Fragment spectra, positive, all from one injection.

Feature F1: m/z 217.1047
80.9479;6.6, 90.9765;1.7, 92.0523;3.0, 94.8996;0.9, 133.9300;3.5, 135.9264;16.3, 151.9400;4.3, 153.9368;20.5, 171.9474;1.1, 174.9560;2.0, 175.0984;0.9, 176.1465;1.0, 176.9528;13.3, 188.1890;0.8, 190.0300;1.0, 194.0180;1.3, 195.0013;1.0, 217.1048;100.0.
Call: Likely inorganic or metal-containing ion. Retention time: 13.6 min.

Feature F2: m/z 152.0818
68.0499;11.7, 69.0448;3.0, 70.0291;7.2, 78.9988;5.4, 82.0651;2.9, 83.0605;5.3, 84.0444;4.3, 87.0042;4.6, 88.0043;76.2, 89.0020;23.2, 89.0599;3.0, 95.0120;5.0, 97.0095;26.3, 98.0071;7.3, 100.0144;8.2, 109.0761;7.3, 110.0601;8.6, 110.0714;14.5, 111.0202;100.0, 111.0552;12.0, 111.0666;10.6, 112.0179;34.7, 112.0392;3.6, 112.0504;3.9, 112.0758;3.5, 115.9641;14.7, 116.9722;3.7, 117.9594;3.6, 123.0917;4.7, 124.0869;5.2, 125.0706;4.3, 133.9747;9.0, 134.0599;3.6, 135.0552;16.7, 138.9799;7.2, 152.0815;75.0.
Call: Mass differences fit NH3 to 135.0552, C2H2O to 110.0714. Tentative composition C7H10N3O+. This spectrum alone may not be enough to confirm it. Retention time: 13.7 min.

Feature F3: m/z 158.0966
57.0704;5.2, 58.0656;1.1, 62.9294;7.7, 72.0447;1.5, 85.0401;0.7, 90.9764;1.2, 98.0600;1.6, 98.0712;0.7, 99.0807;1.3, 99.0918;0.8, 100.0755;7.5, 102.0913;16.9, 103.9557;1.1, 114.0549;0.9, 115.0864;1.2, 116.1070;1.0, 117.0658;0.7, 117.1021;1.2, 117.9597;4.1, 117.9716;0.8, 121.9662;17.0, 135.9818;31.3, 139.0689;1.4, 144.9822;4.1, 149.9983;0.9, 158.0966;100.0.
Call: Tentative composition C11H12N+. This spectrum alone may not be enough to confirm it. Retention time: 13.7 min.

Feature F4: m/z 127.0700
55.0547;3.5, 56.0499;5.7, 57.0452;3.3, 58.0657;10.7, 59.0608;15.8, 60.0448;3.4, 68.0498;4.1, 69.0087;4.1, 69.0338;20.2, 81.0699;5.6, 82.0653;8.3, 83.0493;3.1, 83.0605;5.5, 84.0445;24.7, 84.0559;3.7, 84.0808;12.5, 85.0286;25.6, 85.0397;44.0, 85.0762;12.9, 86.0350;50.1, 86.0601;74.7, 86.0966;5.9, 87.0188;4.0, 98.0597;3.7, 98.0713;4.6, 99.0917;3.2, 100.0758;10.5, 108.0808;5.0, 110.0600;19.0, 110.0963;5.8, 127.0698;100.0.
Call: No formula scored well. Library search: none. Retention time: 13.7 min.

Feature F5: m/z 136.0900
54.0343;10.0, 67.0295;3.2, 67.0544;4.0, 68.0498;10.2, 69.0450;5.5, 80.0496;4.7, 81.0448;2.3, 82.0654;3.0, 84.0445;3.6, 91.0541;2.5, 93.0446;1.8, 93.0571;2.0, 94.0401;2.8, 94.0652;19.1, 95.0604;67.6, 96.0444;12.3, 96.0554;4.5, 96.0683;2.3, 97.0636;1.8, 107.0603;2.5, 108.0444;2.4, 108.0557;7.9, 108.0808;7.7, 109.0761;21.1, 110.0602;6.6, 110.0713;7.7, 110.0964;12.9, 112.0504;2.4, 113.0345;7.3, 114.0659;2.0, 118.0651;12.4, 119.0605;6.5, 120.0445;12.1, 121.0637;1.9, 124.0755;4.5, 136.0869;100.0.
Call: No formula scored well. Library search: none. Retention time: 13.7 min.

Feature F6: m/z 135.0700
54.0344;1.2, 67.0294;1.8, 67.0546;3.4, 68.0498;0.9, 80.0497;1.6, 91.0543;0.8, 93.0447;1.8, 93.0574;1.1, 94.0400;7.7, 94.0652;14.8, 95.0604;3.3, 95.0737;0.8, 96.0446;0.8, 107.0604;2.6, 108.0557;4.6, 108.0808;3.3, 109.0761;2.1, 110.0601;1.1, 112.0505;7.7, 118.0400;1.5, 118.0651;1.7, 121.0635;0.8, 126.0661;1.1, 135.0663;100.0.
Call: No formula scored well. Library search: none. Retention time: 13.7 min.

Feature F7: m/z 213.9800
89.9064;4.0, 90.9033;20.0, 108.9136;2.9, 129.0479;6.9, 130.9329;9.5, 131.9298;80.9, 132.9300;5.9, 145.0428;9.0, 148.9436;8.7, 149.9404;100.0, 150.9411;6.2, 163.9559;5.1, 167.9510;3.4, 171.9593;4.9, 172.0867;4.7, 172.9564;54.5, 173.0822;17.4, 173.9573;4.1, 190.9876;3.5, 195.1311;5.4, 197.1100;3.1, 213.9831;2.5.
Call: Likely inorganic or metal-containing ion. Retention time: 13.7 min.

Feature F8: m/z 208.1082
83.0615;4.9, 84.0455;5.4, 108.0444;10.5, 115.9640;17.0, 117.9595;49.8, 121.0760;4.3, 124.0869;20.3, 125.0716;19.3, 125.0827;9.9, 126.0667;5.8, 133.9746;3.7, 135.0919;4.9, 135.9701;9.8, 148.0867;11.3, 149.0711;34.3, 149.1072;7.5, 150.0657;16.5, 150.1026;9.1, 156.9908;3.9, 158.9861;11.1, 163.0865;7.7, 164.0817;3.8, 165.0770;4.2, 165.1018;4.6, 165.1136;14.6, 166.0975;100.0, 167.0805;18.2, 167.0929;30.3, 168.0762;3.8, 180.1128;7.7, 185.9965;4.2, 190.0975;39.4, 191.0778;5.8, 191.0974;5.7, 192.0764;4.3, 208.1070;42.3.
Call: Mass differences fit H2O to 190.0975, C2H2O to 166.0975, C2H4O2 to 148.0867. Fragment formulas: 190.0975 C10H12N3O+, 166.0975 C8H12N3O+. Ion C10H14N3O2+, likely [M+H]+ of C10H13N3O2; structure open. Retention time: 13.8 min.

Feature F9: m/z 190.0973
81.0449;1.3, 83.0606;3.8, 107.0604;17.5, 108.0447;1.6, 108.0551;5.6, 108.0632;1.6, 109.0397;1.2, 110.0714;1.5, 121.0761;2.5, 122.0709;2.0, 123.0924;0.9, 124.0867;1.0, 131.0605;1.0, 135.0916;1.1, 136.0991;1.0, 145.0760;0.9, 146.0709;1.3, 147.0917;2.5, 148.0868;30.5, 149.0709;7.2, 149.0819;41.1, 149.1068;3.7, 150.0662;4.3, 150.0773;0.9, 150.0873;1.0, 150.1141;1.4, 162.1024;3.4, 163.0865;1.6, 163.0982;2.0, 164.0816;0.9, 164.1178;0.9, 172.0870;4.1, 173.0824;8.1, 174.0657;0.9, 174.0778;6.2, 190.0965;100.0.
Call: Mass differences fit C2H2O to 148.0868. Fragments: 149.0709 C8H9N2O+, 148.0868 C8H10N3+, 108.0551 C5H6N3+, 107.0604 C6H7N2+. Ion C10H12N3O+, likely [M+H]+ of C10H11N3O; structure open. Retention time: 13.8 min.
Candidates for C10H11N3O [M+H]+, with the chance of each: Cc1cc(C)n2c(=O)cc(C)nc2n1 (in silico), p=0.10; not listed, p=0.90

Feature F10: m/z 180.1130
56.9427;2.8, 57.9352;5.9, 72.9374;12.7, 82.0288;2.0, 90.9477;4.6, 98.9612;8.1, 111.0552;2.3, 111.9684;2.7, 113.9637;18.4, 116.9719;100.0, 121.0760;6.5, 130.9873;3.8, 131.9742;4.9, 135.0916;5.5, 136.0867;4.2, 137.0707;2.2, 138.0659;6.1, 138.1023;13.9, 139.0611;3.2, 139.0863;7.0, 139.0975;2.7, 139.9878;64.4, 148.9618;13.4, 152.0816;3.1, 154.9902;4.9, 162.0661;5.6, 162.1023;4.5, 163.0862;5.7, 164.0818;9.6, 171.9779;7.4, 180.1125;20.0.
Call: Mass differences fit C2H2O to 138.1023. Tentative composition C9H14N3O+. This scan alone may not settle the call. Much of the strong signal is not assigned to this ion. Retention time: 13.8 min.

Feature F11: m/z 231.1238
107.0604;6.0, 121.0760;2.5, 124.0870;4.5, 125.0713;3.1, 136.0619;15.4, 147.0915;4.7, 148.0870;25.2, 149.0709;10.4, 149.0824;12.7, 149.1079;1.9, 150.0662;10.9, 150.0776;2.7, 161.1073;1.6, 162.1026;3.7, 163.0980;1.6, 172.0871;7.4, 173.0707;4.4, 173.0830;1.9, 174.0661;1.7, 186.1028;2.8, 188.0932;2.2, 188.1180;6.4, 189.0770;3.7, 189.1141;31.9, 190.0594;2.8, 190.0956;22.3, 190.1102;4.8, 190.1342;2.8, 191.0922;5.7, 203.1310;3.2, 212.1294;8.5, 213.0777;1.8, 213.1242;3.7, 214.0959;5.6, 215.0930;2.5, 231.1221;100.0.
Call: Mass differences fit C2H2O to 189.1141, C3H6 to 189.0770, HNCO to 188.1180. No formula scored well. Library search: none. Retention time: 13.8 min.

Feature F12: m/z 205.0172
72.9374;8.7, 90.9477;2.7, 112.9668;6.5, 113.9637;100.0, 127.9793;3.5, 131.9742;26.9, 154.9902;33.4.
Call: Probably not a sample metabolite as such: iron adduct ion, FeC7H9N4+. Retention time: 13.8 min.

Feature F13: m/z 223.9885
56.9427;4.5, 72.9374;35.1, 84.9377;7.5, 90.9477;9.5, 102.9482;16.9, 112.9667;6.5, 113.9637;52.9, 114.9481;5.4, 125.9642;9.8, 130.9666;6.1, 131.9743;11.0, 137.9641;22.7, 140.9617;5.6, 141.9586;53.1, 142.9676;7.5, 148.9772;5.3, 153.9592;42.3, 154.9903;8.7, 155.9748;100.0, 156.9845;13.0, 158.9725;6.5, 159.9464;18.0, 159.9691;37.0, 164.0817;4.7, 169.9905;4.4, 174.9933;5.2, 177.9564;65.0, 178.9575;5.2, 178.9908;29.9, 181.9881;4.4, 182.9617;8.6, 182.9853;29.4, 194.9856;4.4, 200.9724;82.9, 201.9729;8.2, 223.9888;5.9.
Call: Likely inorganic or metal-containing ion. Retention time: 13.8 min.

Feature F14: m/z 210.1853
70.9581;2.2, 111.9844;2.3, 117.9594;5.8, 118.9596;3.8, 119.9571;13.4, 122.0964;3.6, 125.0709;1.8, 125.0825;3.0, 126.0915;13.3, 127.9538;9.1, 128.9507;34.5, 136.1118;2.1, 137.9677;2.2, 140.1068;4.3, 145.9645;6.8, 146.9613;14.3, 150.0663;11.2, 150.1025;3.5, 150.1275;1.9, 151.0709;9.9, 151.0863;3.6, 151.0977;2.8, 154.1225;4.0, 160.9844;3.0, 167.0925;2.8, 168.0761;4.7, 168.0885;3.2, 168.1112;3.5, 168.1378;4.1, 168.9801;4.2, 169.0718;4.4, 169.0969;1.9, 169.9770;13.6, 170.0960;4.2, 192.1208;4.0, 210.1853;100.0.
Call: Mass differences fit C3H6 to 168.1378, C4H8 to 154.1225. Main product ions: 168.1378 C10H18NO+, 154.1225 C9H16NO+, 140.1068 C8H14NO+, 126.0915 C7H12NO+. Tentative composition C13H24NO+. Retention time: 13.8 min.

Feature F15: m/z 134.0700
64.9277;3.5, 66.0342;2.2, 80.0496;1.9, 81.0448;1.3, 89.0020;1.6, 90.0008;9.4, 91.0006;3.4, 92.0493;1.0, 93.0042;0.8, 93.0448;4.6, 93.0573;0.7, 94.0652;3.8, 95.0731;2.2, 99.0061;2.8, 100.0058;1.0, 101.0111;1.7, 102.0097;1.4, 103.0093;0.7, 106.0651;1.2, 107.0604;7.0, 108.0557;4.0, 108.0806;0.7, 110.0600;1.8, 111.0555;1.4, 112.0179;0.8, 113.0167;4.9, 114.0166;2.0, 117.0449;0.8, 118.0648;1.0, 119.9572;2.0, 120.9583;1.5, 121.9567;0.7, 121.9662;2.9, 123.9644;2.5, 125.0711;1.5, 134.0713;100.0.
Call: No formula scored well. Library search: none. Retention time: 13.8 min.

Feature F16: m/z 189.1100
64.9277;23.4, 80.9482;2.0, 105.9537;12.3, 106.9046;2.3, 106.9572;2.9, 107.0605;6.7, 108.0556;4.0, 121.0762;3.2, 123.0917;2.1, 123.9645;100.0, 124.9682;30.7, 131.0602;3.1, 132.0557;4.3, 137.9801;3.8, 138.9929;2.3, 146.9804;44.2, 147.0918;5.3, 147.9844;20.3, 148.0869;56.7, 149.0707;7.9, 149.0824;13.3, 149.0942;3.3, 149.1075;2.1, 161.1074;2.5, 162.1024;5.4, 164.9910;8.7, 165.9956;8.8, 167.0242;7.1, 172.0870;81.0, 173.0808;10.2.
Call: No formula scored well. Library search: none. Retention time: 13.8 min.

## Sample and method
MS platform: Q Exactive
Method: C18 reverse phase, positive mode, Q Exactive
Run type: blank
Study: ONR Primary - plasma
